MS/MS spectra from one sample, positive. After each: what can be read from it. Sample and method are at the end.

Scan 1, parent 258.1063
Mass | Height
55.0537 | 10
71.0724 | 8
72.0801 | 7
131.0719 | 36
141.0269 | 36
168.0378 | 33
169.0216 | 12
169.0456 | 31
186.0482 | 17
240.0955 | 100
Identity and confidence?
Ion formula probably C13H19ClNO2+. What was isolated is the M+2 isotope of that ion. Elutes at 10.2 min.

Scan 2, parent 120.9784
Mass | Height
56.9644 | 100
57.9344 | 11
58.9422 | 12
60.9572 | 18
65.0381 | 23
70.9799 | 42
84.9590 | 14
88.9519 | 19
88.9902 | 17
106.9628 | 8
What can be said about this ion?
Reads as inorganic or metal-containing ion. This scan alone may not settle the call. Elutes at 10.2 min.

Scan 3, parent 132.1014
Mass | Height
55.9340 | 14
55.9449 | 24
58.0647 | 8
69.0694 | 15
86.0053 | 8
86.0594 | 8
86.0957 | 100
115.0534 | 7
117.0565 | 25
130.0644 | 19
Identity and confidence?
[M+H]+ of C6H13NO2; a weak lead is Isoleucine, CCC(C)C(N)C(=O)O or something close to it. Elutes at 10.1 min.
Chance of each structure for C6H13NO2 [M+H]+: Isoleucine, CCC(C)C(N)C(=O)O: 0.53; Leucine, CC(C)CC(N)C(=O)O: 0.05; none of these: 0.42
Fragment ions: m/z 58.0647 C3H8N+; m/z 69.0694 C5H9+; m/z 86.0594 C4H8NO+; m/z 86.0957 C5H12N+

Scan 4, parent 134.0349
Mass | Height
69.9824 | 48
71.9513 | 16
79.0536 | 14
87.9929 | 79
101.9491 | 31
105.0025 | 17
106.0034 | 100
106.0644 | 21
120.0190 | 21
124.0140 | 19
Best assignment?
Losses from the precursor: C2H4 to 106.0034, C2H6O to 87.9929. Low-mass fragments fit 79.0536 C6H7+. Elutes at 10.2 min.

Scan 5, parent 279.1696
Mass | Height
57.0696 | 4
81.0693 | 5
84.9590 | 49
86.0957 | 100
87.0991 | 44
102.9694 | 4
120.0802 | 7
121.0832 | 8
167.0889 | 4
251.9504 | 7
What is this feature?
[M+H]+ of C15H22N2O3; a weak lead is H-Leu-Phe-OH, CC(C)CC(N)C(=O)NC(Cc1ccccc1)C(=O)O or something close to it. Elutes at 10.1 min.
Chance of each structure for C15H22N2O3 [M+H]+: H-Leu-Phe-OH, CC(C)CC(N)C(=O)NC(Cc1ccccc1)C(=O)O: 0.36; H-Ile-Phe, CCC(C)C(N)C(=O)NC(Cc1ccccc1)C(=O)O: 0.05; none of these: 0.59
Fragment ions: m/z 81.0693 C6H9+; m/z 86.0957 C5H12N+; m/z 120.0802 C8H10N+

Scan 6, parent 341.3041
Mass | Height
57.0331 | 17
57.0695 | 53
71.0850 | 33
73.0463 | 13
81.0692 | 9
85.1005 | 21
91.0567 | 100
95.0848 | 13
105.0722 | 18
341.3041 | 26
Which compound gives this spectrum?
Composition C21H41O3+; not identified further. Elutes at 10.3 min.
Fragment ions: m/z 57.0331 C3H5O+; m/z 57.0695 C4H9+; m/z 71.0850 C5H11+; m/z 81.0692 C6H9+; m/z 85.1005 C6H13+; m/z 95.0848 C7H11+; m/z 341.3041 C21H41O3+ (precursor)

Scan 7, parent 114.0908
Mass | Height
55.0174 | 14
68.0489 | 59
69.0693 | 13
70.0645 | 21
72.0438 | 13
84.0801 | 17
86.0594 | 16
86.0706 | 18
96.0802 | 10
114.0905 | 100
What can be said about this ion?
Ion C6H12NO+, likely [M+H]+ of C6H11NO; structure open. Elutes at 10.3 min.
Chance of each structure for C6H11NO [M+H]+: Caprolactam, OC1=NCCCCC1: 0.33; 2-imino-4-methylpentanal, CC(C)CC(=N)C=O: 0.05; 2-iminohexanal, CCCCC(=N)C=O: 0.05; none of these: 0.57
Fragment ions: m/z 55.0174 C3H3O+; m/z 68.0489 C4H6N+; m/z 69.0693 C5H9+; m/z 70.0645 C4H8N+; m/z 72.0438 C3H6NO+; m/z 84.0801 C5H10N+; m/z 86.0594 C4H8NO+; m/z 96.0802 C6H10N+; m/z 114.0905 C6H12NO+ (precursor)

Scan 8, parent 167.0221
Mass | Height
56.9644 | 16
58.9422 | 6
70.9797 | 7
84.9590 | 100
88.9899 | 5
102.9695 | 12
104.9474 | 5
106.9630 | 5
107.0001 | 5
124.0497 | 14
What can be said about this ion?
Reads as inorganic or metal-containing ion. Elutes at 10.2 min.

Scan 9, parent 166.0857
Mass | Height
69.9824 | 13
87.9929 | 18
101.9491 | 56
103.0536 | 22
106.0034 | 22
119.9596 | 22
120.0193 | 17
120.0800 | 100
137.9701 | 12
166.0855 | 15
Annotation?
Likely Phenylalanine, NC(Cc1ccccc1)C(=O)O (C9H11NO2, [M+H]+). Elutes at 10.1 min.
Chance of each structure for C9H11NO2 [M+H]+: Phenylalanine, NC(Cc1ccccc1)C(=O)O: 0.73; none of these: 0.27
Fragment ions: m/z 103.0536 C8H7+; m/z 120.0193 C7H4O2+•; m/z 120.0800 C8H10N+ phenylalanine immonium; m/z 166.0855 C9H12NO2+ (precursor)

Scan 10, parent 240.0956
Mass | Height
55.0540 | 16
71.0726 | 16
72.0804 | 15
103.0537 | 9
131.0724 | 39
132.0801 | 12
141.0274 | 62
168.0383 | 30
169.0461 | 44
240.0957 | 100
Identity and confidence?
Composition C13H17ClNO+; not identified further. What was isolated is the M+2 isotope of that ion. Elutes at 10.2 min.

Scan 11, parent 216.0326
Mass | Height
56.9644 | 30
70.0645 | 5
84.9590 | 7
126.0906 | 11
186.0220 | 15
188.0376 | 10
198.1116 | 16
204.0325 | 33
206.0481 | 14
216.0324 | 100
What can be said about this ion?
Reads as calcium adduct ion (CaC10H10NO2+). Elutes at 10.3 min.

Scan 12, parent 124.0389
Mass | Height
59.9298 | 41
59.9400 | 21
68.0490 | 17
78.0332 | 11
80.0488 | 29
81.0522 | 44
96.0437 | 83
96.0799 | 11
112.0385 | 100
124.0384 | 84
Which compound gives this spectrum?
Ion C6H6NO2+, likely [M+H]+ of C6H5NO2; structure open. Elutes at 10.2 min.
Fragment ions: m/z 68.0490 C4H6N+; m/z 78.0332 C5H4N+; m/z 80.0488 C5H6N+; m/z 96.0437 C5H6NO+; m/z 124.0384 C6H6NO2+ (precursor)

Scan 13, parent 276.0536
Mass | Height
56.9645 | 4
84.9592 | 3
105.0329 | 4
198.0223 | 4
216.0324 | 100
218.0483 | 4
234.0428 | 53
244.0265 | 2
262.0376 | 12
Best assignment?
Reads as metal adduct ion. Elutes at 10.3 min.

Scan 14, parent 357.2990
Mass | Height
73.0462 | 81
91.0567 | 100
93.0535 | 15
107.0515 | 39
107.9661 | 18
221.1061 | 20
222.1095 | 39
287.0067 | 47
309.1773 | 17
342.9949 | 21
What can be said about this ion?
Ion formula probably C21H41O4+. Much of the strong signal is not assigned to this ion. Elutes at 10.2 min.

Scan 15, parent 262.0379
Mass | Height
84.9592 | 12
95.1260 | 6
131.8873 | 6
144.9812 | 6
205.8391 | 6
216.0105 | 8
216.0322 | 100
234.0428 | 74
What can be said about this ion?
Losses from the precursor: CO to 234.0428, CH2O2 to 216.0322. Candidate ion formulas, none certain: C11H14Cl2NO2+ (score 0.53, explains 60%). The first would be C11H13Cl2NO2 as [M+H]+. Assuming C11H14Cl2NO2+: fragment formulas: 234.0428 C10H14Cl2NO+, 216.0322 C10H12Cl2N+, 144.9812 C3H7Cl2O2+, 84.9592 CH3Cl2+. Elutes at 10.3 min.

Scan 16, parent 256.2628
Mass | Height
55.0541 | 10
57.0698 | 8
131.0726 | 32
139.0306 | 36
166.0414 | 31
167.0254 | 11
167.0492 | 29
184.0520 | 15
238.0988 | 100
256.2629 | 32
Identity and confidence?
Composition C16H34NO+; not identified further. This scan alone may not settle the call. Much of the strong signal is not assigned to this ion. Elutes at 10.2 min.

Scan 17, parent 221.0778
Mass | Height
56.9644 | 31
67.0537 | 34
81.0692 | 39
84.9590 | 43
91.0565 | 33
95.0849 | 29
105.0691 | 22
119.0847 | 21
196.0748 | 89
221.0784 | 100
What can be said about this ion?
Ion formula probably C10H14NaO4+. This ion alone may not settle the call. Elutes at 10.1 min.

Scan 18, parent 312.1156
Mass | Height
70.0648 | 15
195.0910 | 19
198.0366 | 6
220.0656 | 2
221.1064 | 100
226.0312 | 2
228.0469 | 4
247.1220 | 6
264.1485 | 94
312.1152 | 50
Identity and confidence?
Tentatively 6-piperazin-1-ylbenzo[b][1,4]benzothiazepine 11-oxide, O=S1c2ccccc2N=C(N2CCNCC2)c2ccccc21 (C17H17N3OS, [M+H]+). Class: Benzothiazepines. Elutes at 10.3 min.
Chance of each structure for C17H17N3OS [M+H]+: 6-piperazin-1-ylbenzo[b][1,4]benzothiazepine 11-oxide, O=S1c2ccccc2N=C(N2CCNCC2)c2ccccc21: 0.59; none of these: 0.41
Fragment ions: m/z 70.0648 C4H8N+; m/z 195.0910 C13H11N2+; m/z 198.0366 C12H8NS+; m/z 221.1064 C15H13N2+; m/z 247.1220 C17H15N2+; m/z 264.1485 C17H18N3+; m/z 312.1152 C17H18N3OS+ (precursor)

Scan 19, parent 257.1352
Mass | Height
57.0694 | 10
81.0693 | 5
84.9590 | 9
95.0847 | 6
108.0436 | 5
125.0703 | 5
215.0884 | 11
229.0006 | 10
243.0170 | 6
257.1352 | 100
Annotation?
Losses from the precursor: C3H6 to 215.0884. Low-mass fragments fit 125.0703 C6H9N2O+, 108.0436 C6H6NO+, 95.0847 C7H11+, 81.0693 C6H9+, 57.0694 C4H9+. Elutes at 10.3 min.

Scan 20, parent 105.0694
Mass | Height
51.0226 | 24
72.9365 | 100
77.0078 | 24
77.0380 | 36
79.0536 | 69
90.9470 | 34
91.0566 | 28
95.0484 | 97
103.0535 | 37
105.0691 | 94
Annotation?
Ion formula probably C8H9+. Much of the strong signal is not assigned to this ion. Elutes at 10.3 min.

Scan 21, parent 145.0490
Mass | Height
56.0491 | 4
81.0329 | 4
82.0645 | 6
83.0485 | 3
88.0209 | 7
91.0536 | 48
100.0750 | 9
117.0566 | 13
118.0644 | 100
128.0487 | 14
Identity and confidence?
Ion formula probably C6H9O4+. This scan alone may not settle the call. Much of the strong signal is not assigned to this ion. Elutes at 10.3 min.

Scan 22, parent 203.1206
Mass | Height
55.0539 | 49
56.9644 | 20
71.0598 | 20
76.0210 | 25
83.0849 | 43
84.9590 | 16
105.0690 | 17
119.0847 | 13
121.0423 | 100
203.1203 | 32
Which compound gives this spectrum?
Ion formula probably C9H19N2OS+. Elutes at 10.1 min.
Fragment ions: m/z 55.0539 C4H7+; m/z 71.0598 C3H7N2+; m/z 76.0210 C2H6NS+; m/z 83.0849 C6H11+; m/z 105.0690 C8H9+; m/z 119.0847 C9H11+; m/z 121.0423 C3H9N2OS+; m/z 203.1203 C9H19N2OS+ (precursor)

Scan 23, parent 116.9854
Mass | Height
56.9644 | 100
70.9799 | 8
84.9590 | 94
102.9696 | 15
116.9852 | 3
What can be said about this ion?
Reads as inorganic or metal-containing ion. Elutes at 10.3 min.

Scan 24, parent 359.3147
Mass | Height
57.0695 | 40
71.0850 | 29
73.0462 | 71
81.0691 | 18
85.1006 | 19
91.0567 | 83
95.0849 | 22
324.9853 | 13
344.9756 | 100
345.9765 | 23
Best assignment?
Composition C21H43O4+; not identified further. Much of the strong signal is not assigned to this ion. Elutes at 10.2 min.

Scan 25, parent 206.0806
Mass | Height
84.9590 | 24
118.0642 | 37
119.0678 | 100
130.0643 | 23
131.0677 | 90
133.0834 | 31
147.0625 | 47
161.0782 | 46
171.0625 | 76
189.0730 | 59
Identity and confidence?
Ion C11H12NO3+, likely [M+H]+ of C11H11NO3; structure open. Much of the strong signal is not assigned to this ion. Elutes at 10.3 min.

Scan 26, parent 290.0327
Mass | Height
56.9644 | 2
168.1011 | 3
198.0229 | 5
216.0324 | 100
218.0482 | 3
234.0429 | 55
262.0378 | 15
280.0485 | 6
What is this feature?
Reads as calcium adduct ion (CaC12H12NO5+). Elutes at 10.3 min.

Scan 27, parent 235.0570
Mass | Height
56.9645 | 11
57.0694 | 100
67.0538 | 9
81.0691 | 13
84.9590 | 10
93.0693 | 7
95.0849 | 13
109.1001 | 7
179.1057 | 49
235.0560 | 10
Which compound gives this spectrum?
Low-mass fragments fit 95.0849 C7H11+, 93.0693 C7H9+, 81.0691 C6H9+, 67.0538 C5H7+, 57.0694 C4H9+. Elutes at 10.3 min.

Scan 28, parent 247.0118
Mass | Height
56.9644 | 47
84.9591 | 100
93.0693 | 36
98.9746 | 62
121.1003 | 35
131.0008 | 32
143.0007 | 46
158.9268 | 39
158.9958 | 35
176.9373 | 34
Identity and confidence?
Reads as calcium adduct ion (CaC7H11O7+). Elutes at 10.2 min.

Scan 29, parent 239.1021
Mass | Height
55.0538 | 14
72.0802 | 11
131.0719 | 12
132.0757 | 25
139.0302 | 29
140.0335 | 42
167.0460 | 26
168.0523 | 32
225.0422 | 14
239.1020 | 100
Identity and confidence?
Composition C13H17ClNO+; not identified further. What was isolated is the M+1 isotope of that ion. Elutes at 10.2 min.

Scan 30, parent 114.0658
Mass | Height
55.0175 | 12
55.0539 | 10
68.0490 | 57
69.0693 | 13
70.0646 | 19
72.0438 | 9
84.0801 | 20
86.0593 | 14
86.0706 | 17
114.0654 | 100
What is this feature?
Ion C4H8N3O+, likely [M+H]+ of C4H7N3O; structure open. Elutes at 10.2 min.

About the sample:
Source: Homo sapiens
Instrument: Orbitrap Fusion Lumos
Study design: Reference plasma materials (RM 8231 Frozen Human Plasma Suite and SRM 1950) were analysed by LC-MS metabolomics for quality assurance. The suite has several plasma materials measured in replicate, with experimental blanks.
Material: plasma (NIST SRM 1950)
Method: C18 HSS T3, positive mode
Extract: cold ethanol protein precipitation
Data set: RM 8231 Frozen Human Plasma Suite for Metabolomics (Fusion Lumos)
